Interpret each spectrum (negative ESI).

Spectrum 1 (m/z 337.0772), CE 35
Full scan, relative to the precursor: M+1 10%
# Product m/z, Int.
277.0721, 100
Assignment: Best ion formula, uncertain: C12H17O11-. This scan alone may not settle the call. Some main peaks are unassigned, so the spectrum may be mixed. Eluted at 1204 s.

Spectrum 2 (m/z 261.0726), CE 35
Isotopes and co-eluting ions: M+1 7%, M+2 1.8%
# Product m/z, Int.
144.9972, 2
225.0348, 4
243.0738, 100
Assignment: Composition C9H13N2O7-; not identified further. This scan alone may not settle the call. Some main peaks are unassigned, so the spectrum may be mixed. Eluted at 1205 s.

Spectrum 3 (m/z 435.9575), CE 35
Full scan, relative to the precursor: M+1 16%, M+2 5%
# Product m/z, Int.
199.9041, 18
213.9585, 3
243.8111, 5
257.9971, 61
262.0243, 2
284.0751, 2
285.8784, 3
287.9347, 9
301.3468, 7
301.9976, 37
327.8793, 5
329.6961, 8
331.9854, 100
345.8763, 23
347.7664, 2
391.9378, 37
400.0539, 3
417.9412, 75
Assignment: Reads as inorganic or metal-containing ion. Eluted at 1215 s.

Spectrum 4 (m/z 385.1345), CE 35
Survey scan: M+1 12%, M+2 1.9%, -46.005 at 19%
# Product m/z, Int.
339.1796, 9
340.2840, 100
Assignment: Best ion formula, uncertain: C14H25O12-. This scan alone may not settle the call. Some main peaks are unassigned, so the spectrum may be mixed. Eluted at 1219 s.

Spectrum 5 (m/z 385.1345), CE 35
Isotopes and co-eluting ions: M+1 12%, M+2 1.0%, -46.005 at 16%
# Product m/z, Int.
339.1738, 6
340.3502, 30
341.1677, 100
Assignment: Composition C14H25O12-; not identified further. Another ion of the same compound would help confirm this. Some main peaks are unassigned, so the spectrum may be mixed. Eluted at 1222 s.

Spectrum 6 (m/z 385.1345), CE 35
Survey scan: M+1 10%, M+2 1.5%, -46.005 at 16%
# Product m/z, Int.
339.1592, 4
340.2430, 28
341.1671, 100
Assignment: Composition C14H25O12-; not identified further. Another ion of the same compound would help confirm this. Some main peaks are unassigned, so the spectrum may be mixed. Eluted at 1225 s.

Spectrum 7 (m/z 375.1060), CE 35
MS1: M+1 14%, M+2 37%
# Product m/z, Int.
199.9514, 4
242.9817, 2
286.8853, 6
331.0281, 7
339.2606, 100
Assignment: Best ion formula, uncertain: C13H24ClO10-. Another ion of the same compound would help confirm this. Some main peaks are unassigned, so the spectrum may be mixed. Eluted at 1228 s.

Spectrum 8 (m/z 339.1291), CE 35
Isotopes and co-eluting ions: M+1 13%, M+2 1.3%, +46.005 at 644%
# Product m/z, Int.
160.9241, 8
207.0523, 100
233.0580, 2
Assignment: Best ion formula, uncertain: C13H23O10-. This scan alone may not settle the call. Eluted at 1234 s.

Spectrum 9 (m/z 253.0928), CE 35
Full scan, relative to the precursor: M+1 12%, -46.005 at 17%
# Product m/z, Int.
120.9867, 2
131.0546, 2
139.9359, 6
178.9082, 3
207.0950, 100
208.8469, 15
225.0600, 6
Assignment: Best ion formula, uncertain: C9H17O8-. This scan alone may not settle the call. Some main peaks are unassigned, so the spectrum may be mixed. Eluted at 1239 s.

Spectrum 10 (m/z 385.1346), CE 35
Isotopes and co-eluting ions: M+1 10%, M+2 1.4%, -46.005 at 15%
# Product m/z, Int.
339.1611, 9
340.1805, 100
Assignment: Best ion formula, uncertain: C14H25O12-. Another ion of the same compound would help confirm this. Some main peaks are unassigned, so the spectrum may be mixed. Eluted at 1253 s.

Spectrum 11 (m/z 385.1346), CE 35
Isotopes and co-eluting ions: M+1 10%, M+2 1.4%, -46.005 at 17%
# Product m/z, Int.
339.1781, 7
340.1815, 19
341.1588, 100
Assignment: Best ion formula, uncertain: C14H25O12-. Another ion of the same compound would help confirm this. Some main peaks are unassigned, so the spectrum may be mixed. Eluted at 1255 s.

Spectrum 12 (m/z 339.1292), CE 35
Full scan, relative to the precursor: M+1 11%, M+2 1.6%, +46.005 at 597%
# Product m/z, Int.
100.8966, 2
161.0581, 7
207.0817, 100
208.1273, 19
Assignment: Best ion formula, uncertain: C13H23O10-. This scan alone may not settle the call. Some main peaks are unassigned, so the spectrum may be mixed. Eluted at 1257 s.

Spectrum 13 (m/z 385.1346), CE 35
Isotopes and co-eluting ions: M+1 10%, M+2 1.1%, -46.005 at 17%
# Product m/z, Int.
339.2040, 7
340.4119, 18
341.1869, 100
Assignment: Best ion formula, uncertain: C14H25O12-. Another ion of the same compound would help confirm this. Some main peaks are unassigned, so the spectrum may be mixed. Eluted at 1257 s.

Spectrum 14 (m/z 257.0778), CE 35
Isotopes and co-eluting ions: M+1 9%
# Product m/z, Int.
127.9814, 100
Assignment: Best ion formula, uncertain: C10H13N2O6-. This scan alone may not settle the call. Some main peaks are unassigned, so the spectrum may be mixed. Eluted at 1266 s.

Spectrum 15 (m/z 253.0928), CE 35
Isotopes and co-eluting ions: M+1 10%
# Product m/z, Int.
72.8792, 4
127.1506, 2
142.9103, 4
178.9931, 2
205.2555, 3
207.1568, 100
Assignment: Best ion formula, uncertain: C9H17O8-. This scan alone may not settle the call. Some main peaks are unassigned, so the spectrum may be mixed. Eluted at 1270 s.

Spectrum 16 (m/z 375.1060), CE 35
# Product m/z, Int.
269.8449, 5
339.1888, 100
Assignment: Best ion formula, uncertain: C13H24ClO10-. Another ion of the same compound would help confirm this. Some main peaks are unassigned, so the spectrum may be mixed. Eluted at 1282 s.

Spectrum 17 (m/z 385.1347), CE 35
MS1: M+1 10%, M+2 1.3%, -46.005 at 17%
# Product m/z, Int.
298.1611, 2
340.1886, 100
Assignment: Composition C14H25O12-; not identified further. Another ion of the same compound would help confirm this. Some main peaks are unassigned, so the spectrum may be mixed. Eluted at 1284 s.

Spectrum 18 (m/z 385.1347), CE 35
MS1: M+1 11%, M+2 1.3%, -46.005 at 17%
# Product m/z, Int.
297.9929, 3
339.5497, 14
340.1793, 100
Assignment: Composition C14H25O12-; not identified further. Another ion of the same compound would help confirm this. Some main peaks are unassigned, so the spectrum may be mixed. Eluted at 1285 s.

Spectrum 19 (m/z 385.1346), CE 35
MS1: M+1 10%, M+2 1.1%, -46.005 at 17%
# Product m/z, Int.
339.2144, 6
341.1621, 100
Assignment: Composition C14H25O12-; not identified further. Another ion of the same compound would help confirm this. Some main peaks are unassigned, so the spectrum may be mixed. Eluted at 1292 s.

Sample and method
Listed for the study as a whole: Petroselinum crispum, blank sample
Mass spectrometer: LTQ-FT (Thermo Fisher Scientific)
This injection: organism: Petroselinum crispum; tissue: root; cultivar: Paramount; treatment: cultivation shelf grown
Project: LC-MS analysis of parsley
Repository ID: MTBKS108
